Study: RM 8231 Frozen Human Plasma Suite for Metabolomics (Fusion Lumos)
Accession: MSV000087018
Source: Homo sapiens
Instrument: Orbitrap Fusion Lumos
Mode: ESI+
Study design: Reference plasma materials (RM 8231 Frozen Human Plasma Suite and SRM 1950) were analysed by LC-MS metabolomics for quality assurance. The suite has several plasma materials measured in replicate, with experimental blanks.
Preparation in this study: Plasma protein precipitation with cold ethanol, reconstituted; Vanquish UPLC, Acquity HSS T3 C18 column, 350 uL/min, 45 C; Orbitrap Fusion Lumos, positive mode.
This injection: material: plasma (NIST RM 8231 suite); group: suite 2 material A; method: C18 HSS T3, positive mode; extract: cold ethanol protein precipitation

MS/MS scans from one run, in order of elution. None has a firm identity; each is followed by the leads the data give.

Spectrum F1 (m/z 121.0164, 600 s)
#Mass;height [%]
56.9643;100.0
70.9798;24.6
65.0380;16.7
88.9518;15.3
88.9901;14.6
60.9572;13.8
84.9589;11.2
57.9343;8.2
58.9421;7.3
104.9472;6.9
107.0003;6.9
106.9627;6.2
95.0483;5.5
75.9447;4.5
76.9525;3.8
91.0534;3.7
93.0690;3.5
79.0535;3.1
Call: Likely calcium adduct ion: CaC2H9O3+. Estimated probability 0.84.

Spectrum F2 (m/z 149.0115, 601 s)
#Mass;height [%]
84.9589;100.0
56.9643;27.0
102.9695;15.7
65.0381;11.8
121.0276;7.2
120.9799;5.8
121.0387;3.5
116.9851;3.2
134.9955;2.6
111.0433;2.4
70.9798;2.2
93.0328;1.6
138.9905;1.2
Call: Neutral losses: C2H6O to 102.9695.

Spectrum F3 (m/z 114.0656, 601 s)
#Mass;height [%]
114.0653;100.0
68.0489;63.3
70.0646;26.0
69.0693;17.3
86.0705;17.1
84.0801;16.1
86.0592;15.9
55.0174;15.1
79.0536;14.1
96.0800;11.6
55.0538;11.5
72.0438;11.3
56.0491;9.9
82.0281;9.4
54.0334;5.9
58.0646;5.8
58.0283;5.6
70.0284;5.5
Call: Likely formula C4H7N3O ([M+H]+, ion C4H8N3O+).

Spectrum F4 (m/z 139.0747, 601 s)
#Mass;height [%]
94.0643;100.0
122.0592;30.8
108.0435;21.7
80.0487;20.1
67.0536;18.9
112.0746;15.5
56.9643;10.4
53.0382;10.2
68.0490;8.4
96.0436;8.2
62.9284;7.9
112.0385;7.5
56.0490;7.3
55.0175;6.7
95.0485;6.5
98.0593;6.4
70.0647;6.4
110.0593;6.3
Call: Ion formula probably C8H11O2+. This spectrum alone may not be enough to confirm it. Much of the strong signal is not assigned to this ion.

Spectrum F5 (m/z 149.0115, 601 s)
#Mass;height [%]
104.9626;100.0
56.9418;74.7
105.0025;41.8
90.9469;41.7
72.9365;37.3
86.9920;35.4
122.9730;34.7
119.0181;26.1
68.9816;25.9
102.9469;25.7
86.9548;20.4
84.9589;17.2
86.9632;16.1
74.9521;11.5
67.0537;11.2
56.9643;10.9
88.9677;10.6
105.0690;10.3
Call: Likely iron adduct ion: FeCH9N4O+. Estimated probability 0.97.

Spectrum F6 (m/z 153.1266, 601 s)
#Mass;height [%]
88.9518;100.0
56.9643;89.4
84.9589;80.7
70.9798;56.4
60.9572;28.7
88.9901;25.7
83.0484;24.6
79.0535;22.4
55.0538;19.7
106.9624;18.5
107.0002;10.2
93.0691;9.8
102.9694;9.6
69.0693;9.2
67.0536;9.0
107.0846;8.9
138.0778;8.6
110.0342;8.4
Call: Likely formula C10H16O ([M+H]+, ion C10H17O+). Much of the strong signal is not assigned to this ion.

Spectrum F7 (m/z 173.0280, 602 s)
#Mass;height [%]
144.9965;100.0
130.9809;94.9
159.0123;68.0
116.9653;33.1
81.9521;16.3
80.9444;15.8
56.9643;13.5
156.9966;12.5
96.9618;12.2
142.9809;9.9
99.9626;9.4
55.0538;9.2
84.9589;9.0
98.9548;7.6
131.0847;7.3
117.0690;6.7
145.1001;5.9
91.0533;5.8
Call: Likely inorganic or metal-containing ion. A better scan would help confirm this. Estimated probability 0.78.

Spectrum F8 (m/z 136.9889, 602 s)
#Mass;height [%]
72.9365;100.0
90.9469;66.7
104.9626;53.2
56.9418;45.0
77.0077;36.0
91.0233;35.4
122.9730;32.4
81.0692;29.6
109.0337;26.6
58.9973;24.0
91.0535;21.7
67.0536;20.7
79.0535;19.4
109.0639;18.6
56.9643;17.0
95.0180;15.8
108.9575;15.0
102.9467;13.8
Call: Likely iron adduct ion: FeC2H9O3+. Estimated probability 0.97.

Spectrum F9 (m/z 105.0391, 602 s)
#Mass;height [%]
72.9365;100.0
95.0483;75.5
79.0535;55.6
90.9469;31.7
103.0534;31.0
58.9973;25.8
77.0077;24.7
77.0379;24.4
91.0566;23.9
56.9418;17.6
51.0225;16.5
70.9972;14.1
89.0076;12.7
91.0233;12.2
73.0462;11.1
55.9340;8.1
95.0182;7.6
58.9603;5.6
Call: Neutral losses: C2H4 to 77.0077, C2H6O to 58.9973.

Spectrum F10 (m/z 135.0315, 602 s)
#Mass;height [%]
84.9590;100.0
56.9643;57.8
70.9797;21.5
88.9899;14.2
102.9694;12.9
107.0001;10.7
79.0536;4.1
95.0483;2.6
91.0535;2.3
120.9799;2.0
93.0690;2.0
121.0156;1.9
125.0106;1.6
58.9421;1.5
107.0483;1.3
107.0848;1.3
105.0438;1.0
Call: Neutral losses: C2H4 to 107.0001, C2H6O to 88.9899.

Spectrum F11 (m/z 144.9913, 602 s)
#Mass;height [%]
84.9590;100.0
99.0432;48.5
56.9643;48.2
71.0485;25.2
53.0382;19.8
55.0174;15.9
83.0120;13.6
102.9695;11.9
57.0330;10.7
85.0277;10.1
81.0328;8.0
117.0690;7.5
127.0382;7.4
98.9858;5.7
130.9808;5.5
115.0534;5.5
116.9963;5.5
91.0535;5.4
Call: By mass alone: 83.0120 C4H3O2+.

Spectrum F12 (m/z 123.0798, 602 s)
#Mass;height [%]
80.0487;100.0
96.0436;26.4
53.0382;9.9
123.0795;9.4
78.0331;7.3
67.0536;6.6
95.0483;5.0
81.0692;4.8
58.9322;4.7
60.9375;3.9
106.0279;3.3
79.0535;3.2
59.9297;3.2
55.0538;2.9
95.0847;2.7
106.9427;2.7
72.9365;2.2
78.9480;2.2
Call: Ion formula probably C8H11O+. This ion alone may not settle the call. Much of the strong signal is not assigned to this ion.

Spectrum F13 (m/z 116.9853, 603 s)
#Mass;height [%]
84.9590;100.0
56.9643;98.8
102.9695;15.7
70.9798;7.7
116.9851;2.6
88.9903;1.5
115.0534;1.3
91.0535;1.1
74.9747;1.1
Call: Likely inorganic or metal-containing ion. Estimated probability 0.80.

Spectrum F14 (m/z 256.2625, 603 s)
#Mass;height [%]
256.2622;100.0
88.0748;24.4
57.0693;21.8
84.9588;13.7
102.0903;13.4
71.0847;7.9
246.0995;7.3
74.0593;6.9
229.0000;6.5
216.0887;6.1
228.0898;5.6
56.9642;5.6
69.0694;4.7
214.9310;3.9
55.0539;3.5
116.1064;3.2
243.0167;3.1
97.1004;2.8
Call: [M+H]+ of C16H33NO; probably Palmitamide, CCCCCCCCCCCCCCCC(N)=O or a near isomer. Class: Fatty Acyls. Estimated probability 0.74.
Peak formulas, by exact mass: 256.2622 precursor; 116.1064 C6H14NO+; 102.0903 C5H12NO+; 97.1004 C7H13+; 88.0748 C4H10NO+; 74.0593 C3H8NO+; 71.0847 C5H11+; 69.0694 C5H9+; 57.0693 C4H9+; 55.0539 C4H7+
Structure candidates for C16H33NO [M+H]+, most likely first: Palmitamide, CCCCCCCCCCCCCCCC(N)=O: 0.43; other: 0.57

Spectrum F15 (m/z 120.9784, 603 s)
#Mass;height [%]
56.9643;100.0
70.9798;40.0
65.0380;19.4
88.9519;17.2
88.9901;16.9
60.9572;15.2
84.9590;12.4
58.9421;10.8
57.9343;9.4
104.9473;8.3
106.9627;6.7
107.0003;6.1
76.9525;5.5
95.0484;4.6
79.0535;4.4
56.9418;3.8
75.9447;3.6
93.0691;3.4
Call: Likely inorganic or metal-containing ion. A better scan would help confirm this. Estimated probability 0.78.

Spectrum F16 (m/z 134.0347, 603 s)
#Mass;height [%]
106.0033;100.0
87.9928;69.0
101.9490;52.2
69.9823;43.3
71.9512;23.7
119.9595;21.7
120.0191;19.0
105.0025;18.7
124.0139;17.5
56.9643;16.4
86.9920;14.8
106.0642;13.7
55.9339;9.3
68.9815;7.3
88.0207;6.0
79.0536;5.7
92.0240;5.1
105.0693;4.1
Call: Neutral losses: C2H4 to 106.0033, C2H6O to 87.9928. By mass alone: 92.0240 C4H2N3+, 79.0536 C6H7+.

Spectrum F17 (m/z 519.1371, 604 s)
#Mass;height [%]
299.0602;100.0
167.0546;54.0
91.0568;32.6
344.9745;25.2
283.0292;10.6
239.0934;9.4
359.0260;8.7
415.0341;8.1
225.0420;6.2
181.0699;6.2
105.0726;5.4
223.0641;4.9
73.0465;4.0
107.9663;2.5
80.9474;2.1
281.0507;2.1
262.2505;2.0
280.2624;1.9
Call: Likely siloxane background ion. Estimated probability 0.95.

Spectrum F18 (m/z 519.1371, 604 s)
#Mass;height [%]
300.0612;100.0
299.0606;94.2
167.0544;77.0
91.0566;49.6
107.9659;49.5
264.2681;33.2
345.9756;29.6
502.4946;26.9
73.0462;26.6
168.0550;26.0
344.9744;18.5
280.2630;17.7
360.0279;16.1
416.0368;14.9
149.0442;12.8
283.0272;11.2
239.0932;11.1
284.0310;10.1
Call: Likely siloxane background ion. A better scan would help confirm this. Estimated probability 0.93.

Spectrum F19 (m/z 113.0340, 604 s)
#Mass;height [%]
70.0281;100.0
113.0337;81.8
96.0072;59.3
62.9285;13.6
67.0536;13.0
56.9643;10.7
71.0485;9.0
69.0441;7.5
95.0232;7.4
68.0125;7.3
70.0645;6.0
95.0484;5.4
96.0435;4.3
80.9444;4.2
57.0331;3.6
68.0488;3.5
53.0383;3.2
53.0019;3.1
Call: Tentatively Uracil, O=c1cc[nH]c(=O)[nH]1 (C4H4N2O2, [M+H]+). Class: Diazines. Estimated probability 0.60.
Peak formulas, by exact mass: 113.0337 precursor; 96.0072 C4H2NO2+; 95.0232 C4H3N2O+; 70.0281 C3H4NO+; 69.0441 C3H5N2+; 68.0125 C3H2NO+
Structure candidates for C4H4N2O2 [M+H]+, most likely first: Uracil, O=c1cc[nH]c(=O)[nH]1: 0.60; other: 0.40

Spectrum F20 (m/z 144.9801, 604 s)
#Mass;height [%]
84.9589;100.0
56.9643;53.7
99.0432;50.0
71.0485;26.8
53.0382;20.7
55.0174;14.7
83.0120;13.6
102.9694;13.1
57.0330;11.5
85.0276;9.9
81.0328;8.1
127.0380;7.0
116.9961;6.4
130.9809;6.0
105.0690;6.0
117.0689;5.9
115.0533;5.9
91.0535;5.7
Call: Neutral losses: C2H2O to 102.9694, C2H4O2 to 84.9589. By mass alone: 83.0120 C4H3O2+.

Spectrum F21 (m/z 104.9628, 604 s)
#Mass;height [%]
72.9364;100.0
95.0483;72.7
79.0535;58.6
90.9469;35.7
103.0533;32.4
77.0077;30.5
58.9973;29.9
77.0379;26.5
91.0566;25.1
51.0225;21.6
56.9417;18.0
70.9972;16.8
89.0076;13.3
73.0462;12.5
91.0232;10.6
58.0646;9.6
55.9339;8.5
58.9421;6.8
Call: Neutral losses: CH4O to 72.9364.

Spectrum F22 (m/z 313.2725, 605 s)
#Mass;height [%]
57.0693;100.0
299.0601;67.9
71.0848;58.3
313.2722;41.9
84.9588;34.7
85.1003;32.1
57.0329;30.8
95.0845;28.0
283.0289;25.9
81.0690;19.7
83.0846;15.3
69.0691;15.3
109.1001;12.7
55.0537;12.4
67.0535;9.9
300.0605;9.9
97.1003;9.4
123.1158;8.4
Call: Tentatively the lipid MG 16:0 (C19H38O4, [M+H-H2O]+). Estimated probability 0.63.
Peak formulas, by exact mass: 313.2722 precursor; 123.1158 C9H15+; 109.1001 C8H13+; 97.1003 C7H13+; 95.0845 C7H11+; 85.1003 C6H13+; 83.0846 C6H11+; 81.0690 C6H9+; 71.0848 C5H11+; 69.0691 C5H9+; 67.0535 C5H7+; 57.0693 C4H9+; 57.0329 C3H5O+; 55.0537 C4H7+

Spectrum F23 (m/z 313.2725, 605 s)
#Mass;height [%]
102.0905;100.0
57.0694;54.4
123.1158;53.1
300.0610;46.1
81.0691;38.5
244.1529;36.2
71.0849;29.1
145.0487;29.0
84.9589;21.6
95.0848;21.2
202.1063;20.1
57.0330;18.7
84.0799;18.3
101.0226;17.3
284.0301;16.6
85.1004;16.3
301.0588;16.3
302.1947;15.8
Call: By mass alone: 123.1158 C9H15+, 102.0905 C5H12NO+, 101.0226 C4H5O3+, 95.0848 C7H11+, 85.1004 C6H13+, 84.0799 C5H10N+, 81.0691 C6H9+, 71.0849 C5H11+, 57.0694 C4H9+, 57.0330 C3H5O+. Commonly read as 84.0799 (lysine or pipecolate immonium), though other structures fit.

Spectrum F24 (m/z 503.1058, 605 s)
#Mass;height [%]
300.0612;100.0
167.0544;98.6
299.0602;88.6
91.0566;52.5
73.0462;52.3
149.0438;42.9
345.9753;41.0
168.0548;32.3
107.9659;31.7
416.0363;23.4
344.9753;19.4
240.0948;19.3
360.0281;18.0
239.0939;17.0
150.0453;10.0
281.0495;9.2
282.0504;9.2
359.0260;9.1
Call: Likely siloxane background ion. Estimated probability 0.95.

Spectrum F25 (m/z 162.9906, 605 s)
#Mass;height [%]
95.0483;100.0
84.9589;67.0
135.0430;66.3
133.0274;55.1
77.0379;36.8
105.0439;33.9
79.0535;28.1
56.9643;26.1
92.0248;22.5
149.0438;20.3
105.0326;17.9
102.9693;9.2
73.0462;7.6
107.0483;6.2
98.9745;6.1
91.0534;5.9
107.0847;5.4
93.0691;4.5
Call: Likely calcium adduct ion: CaC3H7O5+. Estimated probability 0.51.
